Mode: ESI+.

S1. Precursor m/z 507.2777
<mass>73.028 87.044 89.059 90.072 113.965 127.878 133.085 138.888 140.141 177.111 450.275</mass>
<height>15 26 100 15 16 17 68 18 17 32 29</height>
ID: Not annotated. Retention 389 s. Collision energy 35.

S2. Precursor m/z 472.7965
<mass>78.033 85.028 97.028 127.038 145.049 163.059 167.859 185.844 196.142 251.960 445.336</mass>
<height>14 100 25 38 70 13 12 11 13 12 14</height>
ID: Unassigned. The spectrum may be mixed. Retention 417 s. Collision energy 35.

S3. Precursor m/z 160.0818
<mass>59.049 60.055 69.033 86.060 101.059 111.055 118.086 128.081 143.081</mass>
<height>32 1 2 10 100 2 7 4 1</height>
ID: No confident match or formula. The spectrum may be mixed. Retention 247 s. Collision energy 35.

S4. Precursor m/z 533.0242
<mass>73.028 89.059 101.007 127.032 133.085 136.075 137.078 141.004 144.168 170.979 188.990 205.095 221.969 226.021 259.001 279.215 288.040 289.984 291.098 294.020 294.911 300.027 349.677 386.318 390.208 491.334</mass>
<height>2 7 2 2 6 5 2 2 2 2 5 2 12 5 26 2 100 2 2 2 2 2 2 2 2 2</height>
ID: No annotation. Retention 264 s. Collision energy 35.

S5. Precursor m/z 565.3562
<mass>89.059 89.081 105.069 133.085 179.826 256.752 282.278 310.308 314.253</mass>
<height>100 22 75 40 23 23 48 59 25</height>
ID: Not annotated. Retention 312 s. Collision energy 35.

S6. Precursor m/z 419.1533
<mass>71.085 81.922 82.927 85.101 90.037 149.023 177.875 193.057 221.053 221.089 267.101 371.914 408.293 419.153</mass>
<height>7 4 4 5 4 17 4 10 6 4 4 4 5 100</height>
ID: Unassigned. Retention 318 s. Collision energy 35.

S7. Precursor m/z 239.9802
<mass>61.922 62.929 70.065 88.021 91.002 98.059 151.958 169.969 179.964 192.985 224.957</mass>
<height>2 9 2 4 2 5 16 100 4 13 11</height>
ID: Likely inorganic or metal-containing ion. Retention 380 s. Collision energy 35.

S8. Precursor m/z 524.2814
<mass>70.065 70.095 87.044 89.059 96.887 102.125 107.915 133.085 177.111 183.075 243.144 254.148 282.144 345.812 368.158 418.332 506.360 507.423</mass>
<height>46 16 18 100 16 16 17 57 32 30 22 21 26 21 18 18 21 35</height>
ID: Not annotated. The spectrum may be mixed. Retention 366 s. Collision energy 35.

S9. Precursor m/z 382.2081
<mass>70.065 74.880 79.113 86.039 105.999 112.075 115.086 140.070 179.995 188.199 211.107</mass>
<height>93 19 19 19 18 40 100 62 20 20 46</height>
<ion>"C4H8N+" "" "" "" "" "C6H10NO+" "C5H11N2O+" "C7H10NO2+" "" "" "C10H15N2O3+"</ion>
ID: C17H28N5O5+; most likely C17H27N5O5 as [M+H]+. No structure assigned. Class: Polypeptides. A better scan would help confirm this. Retention 348 s. Collision energy 35.
Chance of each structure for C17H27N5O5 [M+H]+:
  CC(=O)N1CCCC1C(=O)NC(C)C(=O)NCC(=O)N1CCCC1C(N)=O (in silico) 17%
  other 83%

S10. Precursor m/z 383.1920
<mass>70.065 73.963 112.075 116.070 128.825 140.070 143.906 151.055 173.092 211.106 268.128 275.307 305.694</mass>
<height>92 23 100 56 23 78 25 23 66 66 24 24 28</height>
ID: No annotation. Retention 429 s. Collision energy 35.

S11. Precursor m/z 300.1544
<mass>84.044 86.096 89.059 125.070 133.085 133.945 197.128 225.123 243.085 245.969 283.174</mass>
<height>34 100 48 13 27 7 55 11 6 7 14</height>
<ion>"C4H6NO+" "C5H12N+" "C4H9O2+" "C6H9N2O+" "C6H13O3+" "" "C10H17N2O2+" "C11H17N2O3+ (C2H5NO2 lost)" "" "" ""</ion>
ID: C13H22N3O5+; most likely C13H21N3O5 as [M+H]+. No structure assigned. The spectrum may be mixed. Retention 285 s. Collision energy 35.

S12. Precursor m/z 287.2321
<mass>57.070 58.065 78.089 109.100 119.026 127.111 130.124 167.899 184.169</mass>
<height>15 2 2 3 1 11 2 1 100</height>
<ion>"C4H9+ (piece *CCCC)" "" "" "" "" "C8H15O+ (piece *C(=O)CCCCCCC)" "" "" "C11H22NO+ (piece *CCCNC(=O)CCCCCCC)"</ion>
ID: [M+H]+ of C15H30N2O3, probably carboxymethyl-dimethyl-[3-(octanoylamino)propyl]azanium, CCCCCCCC(=O)NCCC[N+](C)(C)CC(=O)[O-]. Class: Carboxylic acids and derivatives. Retention 288 s. Collision energy 35.
Chance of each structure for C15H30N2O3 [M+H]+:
  carboxymethyl-dimethyl-[3-(octanoylamino)propyl]azanium, CCCCCCCC(=O)NCCC[N+](C)(C)CC(=O)[O-] 72%
  other 28%

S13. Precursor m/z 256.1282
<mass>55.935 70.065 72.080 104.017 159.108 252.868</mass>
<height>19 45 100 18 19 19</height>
<ion>"" "C4H8N+" "C4H10N+" "" "" ""</ion>
ID: Tentative composition C11H18N3O4+. Retention 296 s. Collision energy 35.

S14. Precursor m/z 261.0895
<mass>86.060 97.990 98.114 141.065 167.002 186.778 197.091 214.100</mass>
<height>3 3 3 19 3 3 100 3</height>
<ion>"" "" "" "C6H9N2O2+" "" "" "C9H13N2O3+ (CH4OS lost)" ""</ion>
ID: Tentative composition C10H17N2O4S+. Retention 376 s. Collision energy 35.

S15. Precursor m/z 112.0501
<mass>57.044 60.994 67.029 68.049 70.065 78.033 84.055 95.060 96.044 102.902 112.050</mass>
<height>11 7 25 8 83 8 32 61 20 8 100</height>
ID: Tentative composition C4H6N3O+. The call may need more than this one scan. Retention 278 s. Collision energy 35.

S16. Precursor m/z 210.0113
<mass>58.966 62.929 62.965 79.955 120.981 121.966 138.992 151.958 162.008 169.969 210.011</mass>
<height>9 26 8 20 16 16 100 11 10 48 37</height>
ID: Likely inorganic or metal-containing ion. Retention 380 s. Collision energy 35.

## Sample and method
Organism or sample type: Homo sapiens
Mass spectrometer: Obitrap ID-X Tribrid
Study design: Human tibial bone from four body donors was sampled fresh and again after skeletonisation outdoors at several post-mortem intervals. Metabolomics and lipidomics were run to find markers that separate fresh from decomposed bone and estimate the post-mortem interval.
Decomposition stage: Fresh
Material: tibial bone
Method: HILIC, positive ESI, metabolomics
Clinical group: deceased body donor
Time: 2-10 days (fresh, pre-placement)
Data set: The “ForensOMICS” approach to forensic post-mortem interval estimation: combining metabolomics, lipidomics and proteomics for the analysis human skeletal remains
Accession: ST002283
